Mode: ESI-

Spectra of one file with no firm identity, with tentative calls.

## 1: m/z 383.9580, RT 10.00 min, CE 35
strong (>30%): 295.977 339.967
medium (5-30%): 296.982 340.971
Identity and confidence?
Likely inorganic or metal-containing ion.

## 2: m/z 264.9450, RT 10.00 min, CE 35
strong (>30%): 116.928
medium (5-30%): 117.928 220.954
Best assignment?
Likely inorganic or metal-containing ion.

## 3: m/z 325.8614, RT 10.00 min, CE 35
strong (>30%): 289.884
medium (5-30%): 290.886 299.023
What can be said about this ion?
Likely inorganic or metal-containing ion.

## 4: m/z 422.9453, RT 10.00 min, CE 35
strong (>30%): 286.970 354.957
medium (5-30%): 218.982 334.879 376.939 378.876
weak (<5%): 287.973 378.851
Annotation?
Likely inorganic or metal-containing ion.

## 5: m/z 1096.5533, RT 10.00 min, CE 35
strong (>30%): 755.404 940.452 [C43H62N11O13-] 1048.531 [C48H70N15O12- loss of CH4O2] 1054.529 1066.542 [C48H72N15O13- loss of CH2O] 1067.545 1078.541 [C49H72N15O13- loss of H2O] 1079.540
medium (5-30%): 626.269 644.376 725.393 756.407 922.445 941.456 1024.523 [C47H70N13O13- loss of C2H4N2O] 1036.525 1037.530 1055.531
Annotation?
Tentative composition C49H74N15O14-.
Possible structures for C49H75N15O14 [M-H]- (probability): CC(NC(=O)C(CO)NC(=O)C(CCCCN)NC(=O)C(CCCN=C(N)N)NC(=O)C(C)NC(=O)CNC(=O)C(NC(=O)C(Cc1ccccc1)NC(=O)CNC(=O)CNC(=O)C(N)Cc1ccccc1)C(C)O)C(=O)O: 45% | something else: 55%

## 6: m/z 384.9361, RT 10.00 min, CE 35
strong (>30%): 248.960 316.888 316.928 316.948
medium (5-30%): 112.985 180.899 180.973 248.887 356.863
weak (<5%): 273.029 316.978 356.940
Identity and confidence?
Likely inorganic or metal-containing ion.

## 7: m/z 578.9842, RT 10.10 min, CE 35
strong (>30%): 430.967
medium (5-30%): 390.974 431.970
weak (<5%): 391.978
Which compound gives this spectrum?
Likely inorganic or metal-containing ion.

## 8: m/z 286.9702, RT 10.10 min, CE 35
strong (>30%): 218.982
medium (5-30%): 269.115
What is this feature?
Likely inorganic or metal-containing ion.

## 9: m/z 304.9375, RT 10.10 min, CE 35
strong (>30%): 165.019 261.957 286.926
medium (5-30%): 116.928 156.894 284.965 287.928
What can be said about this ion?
Likely inorganic or metal-containing ion.

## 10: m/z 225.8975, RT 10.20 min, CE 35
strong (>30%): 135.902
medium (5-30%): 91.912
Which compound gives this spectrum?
Likely inorganic or metal-containing ion.

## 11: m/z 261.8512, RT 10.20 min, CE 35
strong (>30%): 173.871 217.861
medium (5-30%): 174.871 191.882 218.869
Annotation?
Likely inorganic or metal-containing ion.

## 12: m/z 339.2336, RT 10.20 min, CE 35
strong (>30%): 163.113 [C11H15O-]
medium (5-30%): 164.116 292.906 294.867 310.916
weak (<5%): 296.011
What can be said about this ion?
[M-H]- of C23H32O2; a weak lead is 2,2`-Methylenebis(6-tert-butyl-p-cresol), Cc1cc(Cc2cc(C)cc(C(C)(C)C)c2O)c(O)c(C(C)(C)C)c1 or something close to it. Likely class: Benzene and substituted derivatives.
Possible structures for C23H32O2 [M-H]- (probability): 2,2`-Methylenebis(6-tert-butyl-p-cresol), Cc1cc(Cc2cc(C)cc(C(C)(C)C)c2O)c(O)c(C(C)(C)C)c1: 44% | something else: 56%

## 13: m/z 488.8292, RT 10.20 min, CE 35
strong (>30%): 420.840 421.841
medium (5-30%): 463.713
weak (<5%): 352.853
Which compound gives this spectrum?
Likely inorganic or metal-containing ion.

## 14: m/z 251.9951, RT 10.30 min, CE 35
strong (>30%): 149.048 [C8H7NO2-•] 188.033 [C8H7NNaO3- loss of O2S]
medium (5-30%): 132.046 [C8H6NO- from *c1ccc(NC(C)=O)cc1] 147.033 [C8H5NO2-•] 148.041 [C8H6NO2- from *Oc1ccc(NC(C)=O)cc1] 150.051
weak (<5%): 134.025 [C7H4NO2-] 189.036
Which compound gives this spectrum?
Likely Paracetamol sulfate, CC(=O)Nc1ccc(OS(=O)(=O)O)cc1 (C8H9NO5S, [M+Na-2H]-). This ion alone may not settle the call.

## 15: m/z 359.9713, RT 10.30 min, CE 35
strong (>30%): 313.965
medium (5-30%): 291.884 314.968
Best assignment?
Likely inorganic or metal-containing ion.
